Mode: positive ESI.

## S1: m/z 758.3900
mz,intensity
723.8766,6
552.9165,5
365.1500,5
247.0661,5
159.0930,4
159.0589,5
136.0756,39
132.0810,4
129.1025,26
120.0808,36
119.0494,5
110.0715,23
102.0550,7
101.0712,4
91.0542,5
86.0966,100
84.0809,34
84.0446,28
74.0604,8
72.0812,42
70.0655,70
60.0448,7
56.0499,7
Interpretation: Low-mass fragments fit 136.0756 C8H10NO+, 129.1025 C6H13N2O+, 120.0808 C8H10N+, 110.0715 C5H8N3+, 102.0550 C4H8NO2+, 86.0966 C5H12N+, 84.0809 C5H10N+, 84.0446 C4H6NO+, 74.0604 C3H8NO+, 72.0812 C4H10N+, 70.0655 C4H8N+, 60.0448 C2H6NO+, 56.0499 C3H6N+. Commonly read as 136.0756 (tyrosine immonium), 120.0808 (phenylalanine immonium), 110.0715 (histidine immonium), though other structures fit. Formula: undetermined. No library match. RT 5.7 min.

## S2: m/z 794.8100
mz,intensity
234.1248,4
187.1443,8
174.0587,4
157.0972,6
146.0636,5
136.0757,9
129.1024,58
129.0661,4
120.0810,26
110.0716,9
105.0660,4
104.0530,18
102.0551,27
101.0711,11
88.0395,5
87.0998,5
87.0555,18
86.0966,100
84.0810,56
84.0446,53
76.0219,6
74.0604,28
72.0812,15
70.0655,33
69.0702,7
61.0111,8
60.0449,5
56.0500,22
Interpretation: Low-mass fragments fit 157.0972 C7H13N2O2+, 136.0757 C8H10NO+, 129.1024 C6H13N2O+, 120.0810 C8H10N+, 110.0716 C5H8N3+, 102.0551 C4H8NO2+, 101.0711 C4H9N2O+, 88.0395 C3H6NO2+, 87.0555 C3H7N2O+, 86.0966 C5H12N+, 84.0810 C5H10N+, 84.0446 C4H6NO+, 74.0604 C3H8NO+, 72.0812 C4H10N+, 70.0655 C4H8N+, 69.0702 C5H9+, 56.0500 C3H6N+. Commonly read as 120.0810 (phenylalanine immonium), 86.0966 (leucine or isoleucine immonium), 84.0810 (lysine or pipecolate immonium), though other structures fit. Formula: undetermined. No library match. RT 12.0 min.

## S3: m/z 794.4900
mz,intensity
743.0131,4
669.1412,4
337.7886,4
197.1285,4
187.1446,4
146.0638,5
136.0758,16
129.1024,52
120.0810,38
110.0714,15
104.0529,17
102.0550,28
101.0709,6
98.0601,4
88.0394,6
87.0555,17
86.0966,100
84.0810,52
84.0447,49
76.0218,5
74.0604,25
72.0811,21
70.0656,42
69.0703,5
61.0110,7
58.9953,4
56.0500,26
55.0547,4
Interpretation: Low-mass fragments fit 136.0758 C8H10NO+, 129.1024 C6H13N2O+, 120.0810 C8H10N+, 110.0714 C5H8N3+, 102.0550 C4H8NO2+, 101.0709 C4H9N2O+, 88.0394 C3H6NO2+, 87.0555 C3H7N2O+, 86.0966 C5H12N+, 84.0810 C5H10N+, 84.0447 C4H6NO+, 74.0604 C3H8NO+, 72.0811 C4H10N+, 70.0656 C4H8N+, 56.0500 C3H6N+. Commonly read as 136.0758 (tyrosine immonium), 120.0810 (phenylalanine immonium), 86.0966 (leucine or isoleucine immonium), though other structures fit. Formula: undetermined. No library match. RT 6.6 min.

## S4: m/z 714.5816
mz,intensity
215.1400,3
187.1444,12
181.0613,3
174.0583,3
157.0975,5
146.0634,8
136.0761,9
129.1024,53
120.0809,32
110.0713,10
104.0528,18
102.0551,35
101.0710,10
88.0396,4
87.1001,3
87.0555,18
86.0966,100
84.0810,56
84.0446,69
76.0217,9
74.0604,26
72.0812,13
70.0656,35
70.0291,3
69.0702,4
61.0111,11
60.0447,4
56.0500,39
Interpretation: Low-mass fragments fit 136.0761 C8H10NO+, 129.1024 C6H13N2O+, 120.0809 C8H10N+, 110.0713 C5H8N3+, 102.0551 C4H8NO2+, 101.0710 C4H9N2O+, 87.0555 C3H7N2O+, 86.0966 C5H12N+, 84.0810 C5H10N+, 84.0446 C4H6NO+, 74.0604 C3H8NO+, 72.0812 C4H10N+, 70.0656 C4H8N+, 56.0500 C3H6N+. Commonly read as 120.0809 (phenylalanine immonium), 86.0966 (leucine or isoleucine immonium), 84.0810 (lysine or pipecolate immonium), though other structures fit. Formula: undetermined. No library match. RT 12.0 min.

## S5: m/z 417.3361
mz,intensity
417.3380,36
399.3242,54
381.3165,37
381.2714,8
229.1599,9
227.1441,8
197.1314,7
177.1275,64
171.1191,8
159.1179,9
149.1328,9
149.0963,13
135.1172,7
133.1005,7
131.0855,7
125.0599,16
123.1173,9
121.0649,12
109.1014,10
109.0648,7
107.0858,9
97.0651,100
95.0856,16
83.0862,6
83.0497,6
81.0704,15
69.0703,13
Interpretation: Ion C27H45O3+, likely [M+H]+ of C27H44O3; structure open. Likely class: Steroids and steroid derivatives. Estimated probability 0.82. RT 6.5 min.
Assigned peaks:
417.3380 precursor
381.3165 C27H41O+
229.1599 C16H21O+
227.1441 C16H19O+
177.1275 C12H17O+
159.1179 C12H15+
149.1328 C11H17+
149.0963 C10H13O+
135.1172 C10H15+
133.1005 C10H13+
131.0855 C10H11+
125.0599 C7H9O2+
123.1173 C9H15+
121.0649 C8H9O+
109.1014 C8H13+
109.0648 C7H9O+
107.0858 C8H11+
97.0651 C6H9O+
95.0856 C7H11+
83.0862 C6H11+
83.0497 C5H7O+
81.0704 C6H9+
69.0703 C5H9+
Chance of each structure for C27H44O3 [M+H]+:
7alpha,26-dihydroxycholest-4-en-3-one, CC(CO)CCCC(C)C1CCC2C3C(O)CC4=CC(=O)CCC4(C)C3CCC12C (0.25)
7alpha,25-dihydroxy-4-cholesten-3-one, CC(CCCC(C)(C)O)C1CCC2C3C(O)CC4=CC(=O)CCC4(C)C3CCC12C (0.05)
CC12CCC(=O)C=C1CC(CCCCCCCO)C1C2CCC2(C)C1CCC2(C)O (0.04)
7alpha,24-dihydroxycholest-4-en-3-one, CC(C)C(O)CCC(C)C1CCC2C3C(O)CC4=CC(=O)CCC4(C)C3CCC12C (0.03)
none of these (0.63)

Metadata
Organism: Mus musculus
Acquired on: Q Exactive
Preparation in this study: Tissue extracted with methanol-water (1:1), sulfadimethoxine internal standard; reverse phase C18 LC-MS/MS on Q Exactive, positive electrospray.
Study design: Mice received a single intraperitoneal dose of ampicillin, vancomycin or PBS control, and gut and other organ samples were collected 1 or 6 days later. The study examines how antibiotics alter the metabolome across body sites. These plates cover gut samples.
Material: pancreas
Method: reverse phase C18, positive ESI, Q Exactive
Extract: methanol-water (1:1)
Title: ABX 3D Mouse Plates 1-16
